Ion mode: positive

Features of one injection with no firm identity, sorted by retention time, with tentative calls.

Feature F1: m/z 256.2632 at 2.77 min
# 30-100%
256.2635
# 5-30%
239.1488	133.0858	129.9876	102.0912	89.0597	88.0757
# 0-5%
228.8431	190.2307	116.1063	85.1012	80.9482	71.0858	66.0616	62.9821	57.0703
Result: Likely Palmitamide, CCCCCCCCCCCCCCCC(N)=O or a close isomer (C16H33NO, [M+H]+).

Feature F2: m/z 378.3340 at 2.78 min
# 30-100%
156.1385 [C9H18NO+]	57.0704 [C4H9+]
# 5-30%
378.3348 [precursor]	157.1420	100.0758 [C5H10NO+]	58.0738
# 0-5%
151.0966	101.0791	89.0599	87.0441	73.0287 [C3H5O2+]	71.0858
Result: Likely formula C22H45NO2 ([M+Na]+, ion C22H45NNaO2+). Likely class: Fatty Acyls. Another ion of the same compound would help confirm this.

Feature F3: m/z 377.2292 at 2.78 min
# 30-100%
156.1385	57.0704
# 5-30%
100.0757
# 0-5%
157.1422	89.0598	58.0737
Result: Ranked ion formulas (unconfirmed): C17H33N2O7+ (score 0.15, explains 88%).

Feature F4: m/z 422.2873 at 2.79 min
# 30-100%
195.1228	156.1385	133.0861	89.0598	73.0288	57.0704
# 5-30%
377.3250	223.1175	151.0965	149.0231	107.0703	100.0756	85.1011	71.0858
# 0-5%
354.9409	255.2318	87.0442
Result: Ranked ion formulas (unconfirmed): C22H41NNaO5+ (score 0.09, explains 95%).

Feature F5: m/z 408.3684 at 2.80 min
# 30-100%
195.1228 [C8H19O5+]	133.0858	89.0598
# 5-30%
177.1129	156.1384 [C9H18NO+]	151.0969 [C6H15O4+]	107.0705 [C4H11O3+]	85.1013 [C6H13+]	71.0859 [C5H11+]	57.0704 [C4H9+]
# 0-5%
391.3460	223.9042	196.1261	134.0900	111.0807	100.0758	90.0634	87.9026	87.0443	59.0497
Result: [M+NH4]+ of C22H46O5; a weak lead is 2-[2-[2-(2-tetradecoxyethoxy)ethoxy]ethoxy]ethanol, CCCCCCCCCCCCCCOCCOCCOCCOCCO or something close to it. Likely class: Organooxygen compounds.
Ranked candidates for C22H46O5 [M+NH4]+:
- 2-[2-[2-(2-tetradecoxyethoxy)ethoxy]ethoxy]ethanol, CCCCCCCCCCCCCCOCCOCCOCCOCCO (0.37)
- something else (0.63)

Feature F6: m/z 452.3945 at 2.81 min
# 30-100%
239.1490 [C10H23O6+]	133.0859	89.0598
# 5-30%
435.3686 [C24H51O6+ (loss of NH3)]	371.1626	177.1121	85.1013 [C6H13+]	71.0858 [C5H11+]	57.0704 [C4H9+]
# 0-5%
448.3508	447.3509	352.3613	308.0515	278.2464	199.1947	195.1226	192.9283	159.0688	151.0967 [C6H15O4+]	149.0229	131.0701	107.0702	99.1171	87.0440	83.0859	73.0650	69.0702	59.0494
Result: [M+NH4]+ of C24H50O6; a weak lead is CCCCCCCCCCCCCCOCCOCCOCCOCCOCCO or something close to it.
Ranked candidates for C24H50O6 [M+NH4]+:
- CCCCCCCCCCCCCCOCCOCCOCCOCCOCCO (0.43)
- something else (0.57)

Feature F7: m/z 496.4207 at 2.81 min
# 30-100%
133.0860	89.0598
# 5-30%
479.3943 [C26H55O7+ (loss of NH3)]	283.1746 [C12H27O7+]	177.1124	85.1013 [C6H13+]	71.0859 [C5H11+]	57.0704 [C4H9+]
# 0-5%
457.4693	324.0855	315.7699	292.9252	243.7816	236.0419	97.1014	87.0442	83.0859	73.0651
Result: [M+NH4]+ of C26H54O7; a weak lead is 3,6,9,12,15,18-Hexaoxadotriacontan-1-ol, CCCCCCCCCCCCCCOCCOCCOCCOCCOCCOCCO or something close to it. Likely class: Organooxygen compounds.
Ranked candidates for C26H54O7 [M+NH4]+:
- 3,6,9,12,15,18-Hexaoxadotriacontan-1-ol, CCCCCCCCCCCCCCOCCOCCOCCOCCOCCOCCO (0.35)
- something else (0.65)

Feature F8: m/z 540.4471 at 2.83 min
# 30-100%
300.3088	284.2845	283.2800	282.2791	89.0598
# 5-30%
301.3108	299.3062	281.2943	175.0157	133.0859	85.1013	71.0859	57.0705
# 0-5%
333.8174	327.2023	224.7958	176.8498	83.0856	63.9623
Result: Ion formula C28H62NO8+; adduct and structure open. A better scan would help confirm this. Much of the strong signal is not assigned to this ion.
